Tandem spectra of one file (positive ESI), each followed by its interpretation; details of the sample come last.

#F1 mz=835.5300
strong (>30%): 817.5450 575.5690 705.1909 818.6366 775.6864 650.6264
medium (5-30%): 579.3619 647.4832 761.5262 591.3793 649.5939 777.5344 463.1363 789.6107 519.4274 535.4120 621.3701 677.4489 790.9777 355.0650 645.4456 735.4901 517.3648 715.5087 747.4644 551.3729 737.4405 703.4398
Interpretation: Best ion formula, uncertain: C43H80O13P+. A better scan would help confirm this. Retention 15.3 min.

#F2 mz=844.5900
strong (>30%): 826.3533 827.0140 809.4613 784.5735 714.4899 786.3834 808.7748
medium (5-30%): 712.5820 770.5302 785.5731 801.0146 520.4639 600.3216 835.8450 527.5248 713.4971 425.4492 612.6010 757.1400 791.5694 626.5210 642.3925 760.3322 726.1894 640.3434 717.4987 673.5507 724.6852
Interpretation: Best ion formula, uncertain: C49H83NO8P+. A better scan would help confirm this. Retention 14.6 min.

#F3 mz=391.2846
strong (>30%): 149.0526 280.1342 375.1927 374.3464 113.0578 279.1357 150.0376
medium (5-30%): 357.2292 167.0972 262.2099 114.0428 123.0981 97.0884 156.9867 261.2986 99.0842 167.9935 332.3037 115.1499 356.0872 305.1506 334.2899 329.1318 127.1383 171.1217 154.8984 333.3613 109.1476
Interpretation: Best ion formula, uncertain: C24H39O4+. Much of the strong signal is not assigned to this ion. Retention 14.9 min.

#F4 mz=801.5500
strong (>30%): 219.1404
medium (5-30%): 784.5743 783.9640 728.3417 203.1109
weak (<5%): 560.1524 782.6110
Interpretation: Best ion formula, uncertain: C48H73N4O6+. A better scan would help confirm this. Much of the strong signal is not assigned to this ion. Retention 14.5 min.

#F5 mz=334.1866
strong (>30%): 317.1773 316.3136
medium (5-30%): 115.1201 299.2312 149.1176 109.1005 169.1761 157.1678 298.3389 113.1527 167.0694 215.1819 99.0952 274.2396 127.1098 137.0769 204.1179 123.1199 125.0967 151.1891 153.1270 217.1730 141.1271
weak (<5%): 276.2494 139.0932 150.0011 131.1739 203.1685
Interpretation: Small ions: 149.1176 C7H17O3+, 125.0967 C8H13O+, 109.1005 C8H13+. Retention 14.7 min.

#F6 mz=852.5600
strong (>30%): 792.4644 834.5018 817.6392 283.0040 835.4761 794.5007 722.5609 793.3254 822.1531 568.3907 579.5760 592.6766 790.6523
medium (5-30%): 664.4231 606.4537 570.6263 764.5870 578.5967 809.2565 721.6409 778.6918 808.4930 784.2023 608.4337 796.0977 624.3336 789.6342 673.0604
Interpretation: Best ion formula, uncertain: C43H83NO13P+. Another ion of the same compound would help confirm this. Retention 15.3 min.

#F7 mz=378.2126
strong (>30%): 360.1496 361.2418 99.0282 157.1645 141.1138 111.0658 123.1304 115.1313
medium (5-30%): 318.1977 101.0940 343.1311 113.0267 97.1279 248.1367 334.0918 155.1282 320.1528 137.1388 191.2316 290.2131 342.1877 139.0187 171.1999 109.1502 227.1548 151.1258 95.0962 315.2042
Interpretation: Small ions: 111.0658 C4H7N4+. Retention 14.8 min.

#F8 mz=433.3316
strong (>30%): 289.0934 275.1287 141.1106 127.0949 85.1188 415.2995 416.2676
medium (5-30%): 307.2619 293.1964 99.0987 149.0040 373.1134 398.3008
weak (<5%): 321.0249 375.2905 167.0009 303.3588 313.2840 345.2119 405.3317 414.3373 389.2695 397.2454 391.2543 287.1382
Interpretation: Best ion formula, uncertain: C27H45O4+. A better scan would help confirm this. Much of the strong signal is not assigned to this ion. Retention 14.8 min.

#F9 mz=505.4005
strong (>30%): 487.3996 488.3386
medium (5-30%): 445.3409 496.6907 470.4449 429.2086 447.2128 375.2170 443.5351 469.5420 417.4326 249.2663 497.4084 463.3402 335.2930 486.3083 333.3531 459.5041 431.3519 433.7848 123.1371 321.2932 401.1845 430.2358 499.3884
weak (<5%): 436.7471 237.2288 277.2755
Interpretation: Best ion formula, uncertain: C30H53N2O4+. A better scan would help confirm this. Retention 15.5 min.

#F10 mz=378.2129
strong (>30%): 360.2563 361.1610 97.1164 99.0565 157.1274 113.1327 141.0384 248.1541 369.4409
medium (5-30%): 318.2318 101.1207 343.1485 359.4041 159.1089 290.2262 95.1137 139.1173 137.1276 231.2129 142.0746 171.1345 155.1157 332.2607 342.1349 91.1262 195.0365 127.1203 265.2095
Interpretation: Small ions: 113.1327 C8H17+. Retention 15.6 min.

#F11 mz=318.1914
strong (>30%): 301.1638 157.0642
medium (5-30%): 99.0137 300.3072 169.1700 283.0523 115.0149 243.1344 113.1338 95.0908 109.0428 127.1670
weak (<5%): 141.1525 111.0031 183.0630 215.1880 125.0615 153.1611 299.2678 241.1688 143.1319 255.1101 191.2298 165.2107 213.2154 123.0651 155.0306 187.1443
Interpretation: C15H28NO6+; most likely C15H24O6 as [M+NH4]+. No structure assigned. A better scan would help confirm this. (p = 0.84). Retention 15.3 min.
Peak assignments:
  157.0642: C11H9O+
  301.1638: C15H25O6+ (loss of NH3)
Candidates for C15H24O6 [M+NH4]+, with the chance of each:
  0.10 CC=COC1C(C2COC(C)(C)O2)OC2OC(C)(C)OC21
  0.90 none of these

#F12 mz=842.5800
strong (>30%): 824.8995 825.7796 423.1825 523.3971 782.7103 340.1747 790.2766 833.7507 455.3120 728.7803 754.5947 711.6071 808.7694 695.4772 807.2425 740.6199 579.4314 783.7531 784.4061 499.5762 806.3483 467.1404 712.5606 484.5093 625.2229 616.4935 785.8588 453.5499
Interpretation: Best ion formula, uncertain: C50H76N5O6+. Another ion of the same compound would help confirm this. Retention 14.7 min.

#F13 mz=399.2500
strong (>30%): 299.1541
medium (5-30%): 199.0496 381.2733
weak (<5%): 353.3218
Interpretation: Composition C18H40O7P+; not identified further. A better scan would help confirm this. Much of the strong signal is not assigned to this ion. Retention 14.8 min.

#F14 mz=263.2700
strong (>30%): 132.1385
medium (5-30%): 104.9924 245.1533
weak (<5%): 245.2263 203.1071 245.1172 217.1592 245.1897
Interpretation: Best ion formula, uncertain: C14H35N2O2+. (p = 0.74). Retention 15.1 min.
Peak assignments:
  132.1385: C7H18NO+

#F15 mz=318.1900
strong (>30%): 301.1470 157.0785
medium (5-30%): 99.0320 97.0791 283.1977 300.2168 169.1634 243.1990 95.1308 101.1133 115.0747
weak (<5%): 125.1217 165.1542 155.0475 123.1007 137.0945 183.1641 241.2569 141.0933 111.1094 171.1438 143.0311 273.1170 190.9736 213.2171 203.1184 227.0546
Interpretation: Composition C15H28NO6+; not identified further. A better scan would help confirm this. Much of the strong signal is not assigned to this ion. Retention 14.8 min.

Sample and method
Sample origin: Homo sapiens
Acquired on: LTQ Velos ETD
Sample: method: LC-MS/MS lipidomics positive mode; material: blood plasma; clinical group: undiagnosed disease network participant (proband or relative)
Data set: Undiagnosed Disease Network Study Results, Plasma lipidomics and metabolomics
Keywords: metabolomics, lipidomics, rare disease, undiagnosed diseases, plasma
